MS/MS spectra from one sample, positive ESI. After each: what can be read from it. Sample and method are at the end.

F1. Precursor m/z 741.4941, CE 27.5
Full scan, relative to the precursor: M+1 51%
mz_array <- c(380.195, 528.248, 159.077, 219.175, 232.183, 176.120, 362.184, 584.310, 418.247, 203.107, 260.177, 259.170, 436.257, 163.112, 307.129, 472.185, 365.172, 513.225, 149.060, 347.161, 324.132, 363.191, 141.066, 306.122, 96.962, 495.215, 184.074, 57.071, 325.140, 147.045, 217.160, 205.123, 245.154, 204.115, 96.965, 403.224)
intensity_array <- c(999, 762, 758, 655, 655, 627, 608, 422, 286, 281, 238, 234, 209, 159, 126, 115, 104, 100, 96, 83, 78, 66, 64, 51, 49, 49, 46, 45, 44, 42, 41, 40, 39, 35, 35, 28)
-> Fragments with one fitting formula: 163.112 C11H15O+, 159.077 C6H11N2O3+, 141.066 C6H9N2O2+. No formula scored well. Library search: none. Retention 6.5 min.

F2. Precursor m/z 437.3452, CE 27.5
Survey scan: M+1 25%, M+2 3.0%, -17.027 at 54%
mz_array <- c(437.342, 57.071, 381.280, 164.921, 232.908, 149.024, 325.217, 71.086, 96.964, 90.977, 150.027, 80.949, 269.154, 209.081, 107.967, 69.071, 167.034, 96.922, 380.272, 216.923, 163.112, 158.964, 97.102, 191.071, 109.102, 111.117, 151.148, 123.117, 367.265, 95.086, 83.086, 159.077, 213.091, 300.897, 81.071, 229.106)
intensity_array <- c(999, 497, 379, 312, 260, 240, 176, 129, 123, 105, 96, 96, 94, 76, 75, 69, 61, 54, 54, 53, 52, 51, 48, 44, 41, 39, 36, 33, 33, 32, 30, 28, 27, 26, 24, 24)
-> The ion is C26H46NO4+. What was isolated is the M+1 isotope of that ion. Retention 6.5 min.

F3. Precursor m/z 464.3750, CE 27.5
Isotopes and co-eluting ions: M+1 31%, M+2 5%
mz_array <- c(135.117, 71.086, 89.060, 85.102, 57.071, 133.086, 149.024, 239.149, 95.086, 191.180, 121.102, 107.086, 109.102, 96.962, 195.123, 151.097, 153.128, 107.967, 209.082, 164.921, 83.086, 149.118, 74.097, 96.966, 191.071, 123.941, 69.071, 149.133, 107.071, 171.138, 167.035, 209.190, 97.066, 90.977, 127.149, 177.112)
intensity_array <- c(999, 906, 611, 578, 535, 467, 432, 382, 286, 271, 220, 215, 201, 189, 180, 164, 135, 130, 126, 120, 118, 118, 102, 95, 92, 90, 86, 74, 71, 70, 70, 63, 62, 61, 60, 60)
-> Fragments with one fitting formula: 171.138 C10H19O2+, 153.128 C10H17O+, 151.097 C6H15O4+, 149.133 C11H17+, 149.118 C7H17O3+, 135.117 C10H15+, 133.086 C6H13O3+, 127.149 C9H19+, 121.102 C9H13+, 109.102 C8H13+, 107.086 C8H11+, 107.071 C4H11O3+, 97.066 C6H9O+, 95.086 C7H11+, 89.060 C4H9O2+, 85.102 C6H13+, 83.086 C6H11+, 74.097 C4H12N+. Commonly read as 133.086 (polyethylene glycol unit), 89.060 (polyethylene glycol unit), though other structures fit. No formula scored well. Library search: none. Retention 6.4 min.

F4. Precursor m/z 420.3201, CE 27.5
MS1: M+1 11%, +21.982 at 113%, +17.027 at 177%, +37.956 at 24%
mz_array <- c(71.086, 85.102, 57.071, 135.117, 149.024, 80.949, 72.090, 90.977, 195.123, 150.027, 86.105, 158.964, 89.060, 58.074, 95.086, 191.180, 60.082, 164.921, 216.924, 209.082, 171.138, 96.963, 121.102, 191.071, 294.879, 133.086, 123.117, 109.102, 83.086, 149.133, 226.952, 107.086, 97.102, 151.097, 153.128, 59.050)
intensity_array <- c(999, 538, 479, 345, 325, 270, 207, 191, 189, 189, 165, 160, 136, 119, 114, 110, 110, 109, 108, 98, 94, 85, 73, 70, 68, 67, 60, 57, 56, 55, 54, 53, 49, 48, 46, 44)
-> [M+H]+ of C26H42O4; a weak lead is Diisononyl phthalate, CC(C)CCCCCCOC(=O)c1ccccc1C(=O)OCCCCCCC(C)C or something close to it. What was isolated is the M+1 isotope of that ion. (p = 0.52). Retention 6.4 min.

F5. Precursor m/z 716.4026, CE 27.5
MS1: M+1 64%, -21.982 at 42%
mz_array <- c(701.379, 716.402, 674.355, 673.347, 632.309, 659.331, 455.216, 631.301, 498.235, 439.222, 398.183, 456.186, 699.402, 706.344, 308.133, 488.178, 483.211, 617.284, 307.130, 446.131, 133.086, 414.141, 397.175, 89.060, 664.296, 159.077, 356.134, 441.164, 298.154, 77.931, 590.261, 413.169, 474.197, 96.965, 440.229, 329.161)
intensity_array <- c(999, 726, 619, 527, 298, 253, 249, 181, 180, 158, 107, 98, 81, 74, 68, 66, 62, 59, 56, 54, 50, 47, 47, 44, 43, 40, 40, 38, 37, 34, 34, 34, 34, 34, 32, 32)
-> Precursor loses C3H6 to 674.355. Fragments with one fitting formula: 133.086 C6H13O3+. No formula scored well. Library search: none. Retention 6.5 min.

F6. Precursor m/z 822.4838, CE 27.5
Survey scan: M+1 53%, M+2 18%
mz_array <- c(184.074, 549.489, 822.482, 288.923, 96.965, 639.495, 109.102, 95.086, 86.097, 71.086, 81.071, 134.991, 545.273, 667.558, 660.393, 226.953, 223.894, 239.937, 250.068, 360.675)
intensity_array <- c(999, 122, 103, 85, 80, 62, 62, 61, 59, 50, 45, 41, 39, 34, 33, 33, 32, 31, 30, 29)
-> Fragments with one fitting formula: 109.102 C8H13+, 95.086 C7H11+, 86.097 C5H12N+. No formula scored well. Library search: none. Retention 6.5 min.

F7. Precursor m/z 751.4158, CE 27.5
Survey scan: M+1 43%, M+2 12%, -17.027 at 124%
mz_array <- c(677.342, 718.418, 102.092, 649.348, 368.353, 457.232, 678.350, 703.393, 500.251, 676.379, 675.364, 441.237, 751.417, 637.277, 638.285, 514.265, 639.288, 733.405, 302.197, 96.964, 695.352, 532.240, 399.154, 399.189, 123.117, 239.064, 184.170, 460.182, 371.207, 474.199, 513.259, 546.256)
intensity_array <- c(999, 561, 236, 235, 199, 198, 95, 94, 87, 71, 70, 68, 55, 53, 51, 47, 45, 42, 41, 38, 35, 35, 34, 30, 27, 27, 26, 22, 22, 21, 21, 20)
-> Fragments with one fitting formula: 102.092 C5H12NO+. Tentative formulas, best first: C35H64N2O13P+ (90% of fragment height). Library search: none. Retention 6.4 min.

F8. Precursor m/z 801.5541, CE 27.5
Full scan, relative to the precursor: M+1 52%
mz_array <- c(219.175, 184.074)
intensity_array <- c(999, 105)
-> [M+NH4]+ of C48H69N3O6, probably Irganox 3114, CC(C)(C)c1cc(Cn2c(=O)n(Cc3cc(C(C)(C)C)c(O)c(C(C)(C)C)c3)c(=O)n(Cc3cc(C(C)(C)C)c(O)c(C(C)(C)C)c3)c2=O)cc(C(C)(C)C)c1O. A better scan would help confirm this. (p = 0.72). Retention 6.4 min.
Peak assignments: 219.175: C15H23O+ from *Cc1cc(C(C)(C)C)c(O)c(C(C)(C)C)c1; 184.074: C9H12O4+•
Chance of each structure for C48H69N3O6 [M+NH4]+: Irganox 3114, CC(C)(C)c1cc(Cn2c(=O)n(Cc3cc(C(C)(C)C)c(O)c(C(C)(C)C)c3)c(=O)n(Cc3cc(C(C)(C)C)c(O)c(C(C)(C)C)c3)c2=O)cc(C(C)(C)C)c1O: 0.72; something else: 0.28

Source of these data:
Organism or sample type: Homo sapiens
Acquired on: Thermo Q Exactive Orbitrap
Preparation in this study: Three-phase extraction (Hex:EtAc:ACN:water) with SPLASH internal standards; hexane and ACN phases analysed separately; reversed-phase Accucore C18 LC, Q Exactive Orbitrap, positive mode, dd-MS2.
Material: adipose tissue
Extract: acetonitrile phase (polar lipids)
Clinical group: healthy
Run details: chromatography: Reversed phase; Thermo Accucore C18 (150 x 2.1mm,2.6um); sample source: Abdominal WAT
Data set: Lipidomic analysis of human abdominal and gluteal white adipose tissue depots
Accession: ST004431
